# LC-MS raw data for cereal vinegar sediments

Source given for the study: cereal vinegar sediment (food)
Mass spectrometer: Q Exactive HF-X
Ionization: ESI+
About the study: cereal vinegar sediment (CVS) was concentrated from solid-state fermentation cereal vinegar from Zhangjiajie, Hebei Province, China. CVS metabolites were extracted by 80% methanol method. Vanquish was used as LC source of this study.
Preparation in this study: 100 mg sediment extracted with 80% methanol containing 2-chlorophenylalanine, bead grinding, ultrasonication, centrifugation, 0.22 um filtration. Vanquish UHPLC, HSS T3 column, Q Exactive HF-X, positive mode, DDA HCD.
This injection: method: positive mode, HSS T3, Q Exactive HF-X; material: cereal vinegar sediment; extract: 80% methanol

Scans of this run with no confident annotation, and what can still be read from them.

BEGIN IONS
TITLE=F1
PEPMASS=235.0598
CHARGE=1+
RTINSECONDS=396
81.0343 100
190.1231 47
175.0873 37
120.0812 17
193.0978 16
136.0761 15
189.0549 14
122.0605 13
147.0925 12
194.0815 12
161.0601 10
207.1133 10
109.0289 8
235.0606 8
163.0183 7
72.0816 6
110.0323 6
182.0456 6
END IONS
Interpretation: Neutral losses: CH2O2 to 189.0549. By mass alone: 109.0289 C6H5O2+, 81.0343 C5H5O+, 72.0816 C4H10N+. Formula: undetermined. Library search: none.

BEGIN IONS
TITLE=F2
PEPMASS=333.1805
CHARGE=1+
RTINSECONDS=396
333.1833 100 C18H25N2O4+ (precursor)
105.0705 69 C8H9+
134.0969 17 C9H12N+ (loss of C9H13NO4)
317.1507 11 C17H21N2O4+ (loss of CH4)
188.1287 9 C9H18NO3+ (loss of C9H7NO)
269.1287 9 C16H17N2O2+ (loss of C2H8O2)
259.1085 8 C14H15N2O3+ (loss of C4H10O)
243.1496 7 C15H19N2O+ (loss of C3H6O3)
271.1449 7 C16H19N2O2+ (loss of C2H6O2)
161.1077 7 C10H13N2+ (loss of C8H12O4)
86.0972 6 C5H12N+
241.1339 6 C15H17N2O+ (loss of C3H8O3)
70.0660 6 C4H8N+
287.1418 6
151.0869 6 C8H11N2O+ (loss of C10H14O3)
98.0607 5 C5H8NO+
315.1372 5
72.0816 4 C4H10N+
END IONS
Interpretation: Tentative composition C18H25N2O4+.

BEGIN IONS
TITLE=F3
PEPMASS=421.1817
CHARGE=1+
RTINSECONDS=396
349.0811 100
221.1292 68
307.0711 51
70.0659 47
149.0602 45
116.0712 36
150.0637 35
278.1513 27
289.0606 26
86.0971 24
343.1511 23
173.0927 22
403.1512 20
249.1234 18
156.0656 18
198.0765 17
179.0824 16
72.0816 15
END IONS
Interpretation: By mass alone: 173.0927 C7H13N2O3+, 116.0712 C5H10NO2+, 86.0971 C5H12N+, 72.0816 C4H10N+, 70.0659 C4H8N+. Formula: undetermined. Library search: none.

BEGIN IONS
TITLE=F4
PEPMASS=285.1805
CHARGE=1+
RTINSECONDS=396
126.0919 100 C7H12NO+ (loss of C7H13NO3)
285.1836 50 C14H25N2O4+ (precursor)
70.0659 31 C4H8N+
267.1396 31
195.1132 30 C10H15N2O2+ (loss of C4H10O2)
239.1767 27 C13H23N2O2+ (loss of CH2O2)
177.1029 27
153.1026 25 C8H13N2O+ (loss of C6H12O3)
140.1074 22 C8H14NO+ (loss of C6H11NO3)
144.1025 17 C7H14NO2+ (loss of C7H11NO2)
86.0972 16 C5H12N+ (loss of C9H13NO4)
241.1188 14 C11H17N2O4+ (loss of C3H8)
128.1074 13 C7H14NO+ (loss of C7H11NO3)
135.0919 12 C8H11N2+ (loss of C6H14O4)
183.1495 11 C10H19N2O+ (loss of C4H6O3)
98.0605 10 C5H8NO+ (loss of C9H17NO3)
110.0607 10 C6H8NO+ (loss of C8H17NO3)
175.0188 9
END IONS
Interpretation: C14H25N2O4+; most likely C14H24N2O4 as [M+H]+. No structure assigned.

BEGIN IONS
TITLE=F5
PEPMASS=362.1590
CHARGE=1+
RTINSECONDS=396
316.1555 100 C18H22NO4+ (loss of CH2O2)
162.0918 22 C10H12NO+
130.0867 22 C6H12NO2+
70.0659 11 C4H8N+
86.0972 10 C5H12N+
72.0816 6 C4H10N+
217.1185 6
120.0811 5 C8H10N+
74.0608 5 C3H8NO+
137.0600 4 C8H9O2+
110.0717 4
317.1590 4
208.0975 4
144.1024 3
164.1065 3
116.0710 3
END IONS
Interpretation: Tentative composition C19H24NO6+.

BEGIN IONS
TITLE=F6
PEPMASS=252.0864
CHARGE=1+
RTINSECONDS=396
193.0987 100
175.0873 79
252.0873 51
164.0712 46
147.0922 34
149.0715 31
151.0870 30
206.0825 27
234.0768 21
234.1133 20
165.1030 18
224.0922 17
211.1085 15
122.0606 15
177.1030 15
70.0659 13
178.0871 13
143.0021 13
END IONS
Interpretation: Tentative composition C12H14NO5+. Much of the strong signal is not assigned to this ion.

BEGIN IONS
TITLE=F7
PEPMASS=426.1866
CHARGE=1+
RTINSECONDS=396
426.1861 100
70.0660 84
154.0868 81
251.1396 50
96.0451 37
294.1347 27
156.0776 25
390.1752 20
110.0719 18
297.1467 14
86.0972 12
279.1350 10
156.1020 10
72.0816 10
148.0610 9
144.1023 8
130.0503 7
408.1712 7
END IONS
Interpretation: Neutral losses: C5H7NO3 to 297.1467. Candidate ion formulas, none certain: C19H28N3O8+, score 0.61. If right, neutral C19H27N3O8, [M+H]+. If C19H28N3O8+: main product ions: 297.1467 C14H21N2O5+, 294.1347 C15H20NO5+, 279.1350 C14H19N2O4+, 251.1396 C13H19N2O3+, 156.1020 C8H14NO2+, 156.0776 C6H10N3O2+, 154.0868 C8H12NO2+, 148.0610 C5H10NO4+, 144.1023 C7H14NO2+, 130.0503 C5H8NO3+, 110.0719 C5H8N3+, 96.0451 C5H6NO+, 86.0972 C5H12N+, 72.0816 C4H10N+, 70.0660 C4H8N+. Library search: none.

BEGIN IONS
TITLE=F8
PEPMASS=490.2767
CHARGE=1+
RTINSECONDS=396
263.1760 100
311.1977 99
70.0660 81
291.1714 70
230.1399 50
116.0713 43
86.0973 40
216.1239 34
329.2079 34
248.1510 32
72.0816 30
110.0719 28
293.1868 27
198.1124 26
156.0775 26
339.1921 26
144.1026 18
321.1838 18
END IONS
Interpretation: By mass alone: 156.0775 C6H10N3O2+, 144.1026 C7H14NO2+, 116.0713 C5H10NO2+, 110.0719 C5H8N3+, 86.0973 C5H12N+, 72.0816 C4H10N+, 70.0660 C4H8N+. Formula: undetermined. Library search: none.

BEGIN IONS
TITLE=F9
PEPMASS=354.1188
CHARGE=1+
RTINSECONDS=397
336.1546 100
70.0659 56 C4H8N+
162.0767 54 C6H12NO4+ (loss of C10H8O4)
116.0711 41 C5H10NO2+
354.1154 32
144.1025 32 C7H14NO2+
86.0971 29 C5H12N+
222.0769 25 C11H12NO4+ (loss of C5H8O4)
222.1141 21 C12H16NO3+ (loss of C4H4O5)
279.1356 21
175.1238 19
72.0815 18 C4H10N+
145.1060 17
110.0718 17
204.0659 16 C11H10NO3+ (loss of C5H10O5)
161.0929 15
251.1393 15
151.0757 13 C9H11O2+
END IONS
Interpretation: Tentative composition C16H20NO8+. A better scan would help confirm this.

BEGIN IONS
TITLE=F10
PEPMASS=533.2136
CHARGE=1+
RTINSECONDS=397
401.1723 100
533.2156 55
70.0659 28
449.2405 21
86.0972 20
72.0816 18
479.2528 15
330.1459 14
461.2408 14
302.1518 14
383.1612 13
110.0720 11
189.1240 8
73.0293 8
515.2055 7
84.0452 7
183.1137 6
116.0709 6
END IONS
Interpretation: Neutral losses: C5H8O4 to 401.1723. By mass alone: 116.0709 C5H10NO2+, 110.0720 C5H8N3+, 86.0972 C5H12N+, 84.0452 C4H6NO+, 73.0293 C3H5O2+, 72.0816 C4H10N+, 70.0659 C4H8N+. Formula: undetermined. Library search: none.

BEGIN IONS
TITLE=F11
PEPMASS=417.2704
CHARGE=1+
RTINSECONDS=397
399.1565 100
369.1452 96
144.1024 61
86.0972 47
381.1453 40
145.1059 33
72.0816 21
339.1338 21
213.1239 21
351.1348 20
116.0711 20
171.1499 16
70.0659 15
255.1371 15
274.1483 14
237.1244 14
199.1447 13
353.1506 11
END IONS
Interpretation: Tentative composition C19H37N4O6+. This ion alone may not settle the call.

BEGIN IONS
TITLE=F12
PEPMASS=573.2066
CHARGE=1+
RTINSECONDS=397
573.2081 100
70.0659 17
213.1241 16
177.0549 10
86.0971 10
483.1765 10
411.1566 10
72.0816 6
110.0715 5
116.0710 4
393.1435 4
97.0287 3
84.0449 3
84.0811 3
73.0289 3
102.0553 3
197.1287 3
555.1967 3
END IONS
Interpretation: Neutral losses: C6H10O5 to 411.1566. By mass alone: 116.0710 C5H10NO2+, 110.0715 C5H8N3+, 102.0553 C4H8NO2+, 97.0287 C5H5O2+, 86.0971 C5H12N+, 84.0811 C5H10N+, 84.0449 C4H6NO+, 73.0289 C3H5O2+, 72.0816 C4H10N+, 70.0659 C4H8N+. Formula: undetermined. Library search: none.

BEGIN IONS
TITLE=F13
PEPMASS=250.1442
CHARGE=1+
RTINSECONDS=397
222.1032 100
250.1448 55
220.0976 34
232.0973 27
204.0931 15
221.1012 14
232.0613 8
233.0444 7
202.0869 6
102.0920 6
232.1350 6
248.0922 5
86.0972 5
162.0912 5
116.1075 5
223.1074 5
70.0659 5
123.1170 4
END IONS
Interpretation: Tentative composition C14H20NO3+. This ion alone may not settle the call.

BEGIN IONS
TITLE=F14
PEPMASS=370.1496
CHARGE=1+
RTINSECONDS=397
225.1606 100
306.1342 87 C16H20NO5+ (loss of CH2O2 + H2O)
352.1395 74 C17H22NO7+ (loss of H2O)
166.0866 49 C9H12NO2+
70.0659 47 C4H8N+
213.1238 45
370.1457 44
120.0812 43 C8H10N+
244.0976 37 C14H14NO3+ (loss of C3H10O5)
132.0811 37 C9H10N+
178.0867 36 C10H12NO2+ (loss of C7H12O6)
274.1078 34 C15H16NO4+ (loss of C2H8O4)
224.0779 33 C7H14NO7+ (loss of C10H10O)
334.1277 29
130.0866 26 C6H12NO2+
228.1027 25 C14H14NO2+ (loss of C3H10O6)
246.1130 22 C14H16NO3+ (loss of C3H8O5)
256.0973 19 C15H14NO3+ (loss of C2H10O5)
END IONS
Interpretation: C17H24NO8+; most likely C17H23NO8 as [M+H]+. No structure assigned.

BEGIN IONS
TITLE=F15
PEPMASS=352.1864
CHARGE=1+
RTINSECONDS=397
306.1324 100
120.0812 78 C8H10N+
144.1023 60 C7H14NO2+
132.0812 54 C9H10N+
334.1351 52
178.0868 50 C10H12NO2+ (loss of C7H14N2O3)
166.0867 42 C9H12NO2+ (loss of C8H14N2O3)
228.1026 40 C14H14NO2+ (loss of C3H12N2O3)
202.0866 36 C12H12NO2+ (loss of C5H14N2O3)
244.0971 36 C14H14NO3+ (loss of C3H12N2O2)
274.1071 35
81.0342 35 C5H5O+
149.0600 31 C9H9O2+
246.1128 29 C14H16NO3+ (loss of C3H10N2O2)
136.0761 29 C8H10NO+
70.0660 28 C4H8N+
220.0988 28
143.1184 25 C7H15N2O+
END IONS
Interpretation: Tentative composition C17H26N3O5+. A better scan would help confirm this.
